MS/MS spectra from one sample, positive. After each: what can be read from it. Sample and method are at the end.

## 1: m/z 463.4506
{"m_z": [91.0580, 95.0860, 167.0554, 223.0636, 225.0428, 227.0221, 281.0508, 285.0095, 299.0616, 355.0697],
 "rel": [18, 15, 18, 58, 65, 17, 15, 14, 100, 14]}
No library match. No formula scored well. Small ions: 95.0860 C7H11+. Observed at 648 s.

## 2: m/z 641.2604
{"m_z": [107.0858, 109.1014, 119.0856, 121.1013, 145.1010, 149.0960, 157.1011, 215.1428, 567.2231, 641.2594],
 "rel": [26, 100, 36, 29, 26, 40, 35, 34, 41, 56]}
Likely formula C35H36N4O8 ([M+H]+, ion C35H37N4O8+). A better scan would help confirm this. (p = 0.81). Observed at 660 s.
Peaks:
  107.0858 = C8H11+
  109.1014 = C8H13+
  119.0856 = C9H11+
  145.1010 = C11H13+
  149.0960 = C10H13O+
  157.1011 = C12H13+
  215.1428 = C15H19O+
  567.2231 = C32H31N4O6+ loss of C3H6O2
  641.2594 = C35H37N4O8+ (precursor)

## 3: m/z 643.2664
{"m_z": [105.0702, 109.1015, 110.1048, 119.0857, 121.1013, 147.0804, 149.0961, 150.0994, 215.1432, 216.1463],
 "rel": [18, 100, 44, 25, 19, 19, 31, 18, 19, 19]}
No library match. No formula scored well. Small ions: 149.0961 C10H13O+, 119.0857 C9H11+, 109.1015 C8H13+, 105.0702 C8H9+. Observed at 655 s.

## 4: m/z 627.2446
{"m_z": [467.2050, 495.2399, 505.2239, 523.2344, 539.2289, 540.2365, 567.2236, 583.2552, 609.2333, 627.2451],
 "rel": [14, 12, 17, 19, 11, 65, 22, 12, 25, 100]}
Likely formula C34H34N4O8 ([M+H]+, ion C34H35N4O8+). Class: Tetrapyrroles and derivatives. (p = 0.85). Observed at 644 s.
Peaks:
  467.2050 = C25H29N3O6+•
  539.2289 = C31H31N4O5+ loss of C3H4O3
  567.2236 = C32H31N4O6+ loss of C2H4O2
  583.2552 = C33H35N4O6+ loss of CO2
  609.2333 = C34H33N4O7+ loss of H2O
  627.2451 = C34H35N4O8+ (precursor)

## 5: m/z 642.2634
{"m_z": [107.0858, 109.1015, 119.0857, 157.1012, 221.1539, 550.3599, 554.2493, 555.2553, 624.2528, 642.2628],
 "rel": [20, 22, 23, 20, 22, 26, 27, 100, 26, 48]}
Likely formula C35H36N4O8 ([M+H]+, ion C35H37N4O8+). What was isolated is the M+1 isotope of that ion. (p = 0.80). Observed at 654 s.

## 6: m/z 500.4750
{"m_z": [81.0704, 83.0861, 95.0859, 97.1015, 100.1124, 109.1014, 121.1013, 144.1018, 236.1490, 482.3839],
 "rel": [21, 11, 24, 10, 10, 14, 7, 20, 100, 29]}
The ion is C31H63O4+. What was isolated is the M+1 isotope of that ion. Observed at 646 s.

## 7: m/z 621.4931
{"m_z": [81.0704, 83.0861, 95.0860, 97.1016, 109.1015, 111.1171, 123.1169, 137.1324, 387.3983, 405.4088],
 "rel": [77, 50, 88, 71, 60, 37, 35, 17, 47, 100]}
The ion is C34H69O9+. Class: Fatty Acyls. (p = 0.99). Observed at 646 s.
Peaks:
  81.0704 = C6H9+
  83.0861 = C6H11+
  95.0860 = C7H11+
  97.1016 = C7H13+
  109.1015 = C8H13+
  111.1171 = C8H15+
  123.1169 = C9H15+
  137.1324 = C10H17+

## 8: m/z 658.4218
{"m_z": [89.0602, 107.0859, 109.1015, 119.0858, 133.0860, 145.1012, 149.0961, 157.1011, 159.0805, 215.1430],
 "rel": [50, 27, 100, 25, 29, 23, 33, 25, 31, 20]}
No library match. No formula scored well. Small ions: 157.1011 C12H13+, 149.0961 C10H13O+, 145.1012 C11H13+, 133.0860 C6H13O3+, 119.0858 C9H11+, 109.1015 C8H13+, 107.0859 C8H11+, 89.0602 C4H9O2+. Often a marker: 133.0860 (polyethylene glycol unit), 89.0602 (polyethylene glycol unit); isomers are possible. Observed at 657 s.

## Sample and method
Source given for the study: environmental samples
Mass spectrometer: Q Exactive
Preparation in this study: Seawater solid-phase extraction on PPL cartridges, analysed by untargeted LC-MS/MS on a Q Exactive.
Sample: extract: PPL solid-phase extraction; material: coastal sea water DOM
Data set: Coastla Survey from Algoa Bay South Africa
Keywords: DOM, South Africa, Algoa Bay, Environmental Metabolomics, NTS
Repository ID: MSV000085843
